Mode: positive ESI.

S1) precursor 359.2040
mz: 70.065, int: 13 C4H8N+
mz: 112.087, int: 25 C5H10N3+
mz: 116.070, int: 31 C5H10NO2+
mz: 169.035, int: 100 C5H5N4O3+
mz: 185.091, int: 16 C8H13N2O3+
mz: 191.018, int: 18
mz: 199.119, int: 71 C8H15N4O2+
mz: 203.102, int: 23 C8H15N2O4+
mz: 262.153, int: 14
mz: 359.203, int: 55 C14H27N6O5+ (precursor)
ID: Ion formula probably C14H27N6O5+. (p = 0.58). It comes off at 20 s.
Chance of each structure for C14H26N6O5 [M+H]+: Arg-Ser-Pro, NC(N)=NCCCC(N)C(=O)NC(CO)C(=O)N1CCCC1C(=O)O: 0.23; Ser-Arg-Pro, NC(N)=NCCCC(NC(=O)C(N)CO)C(=O)N1CCCC1C(=O)O: 0.09; none of these: 0.68

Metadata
Organism or sample type: Homo sapiens
Acquired on: maXis
Extract: methanol
Material: saliva
Time: time point 3
Title: SEED - Saliva Metabolomics
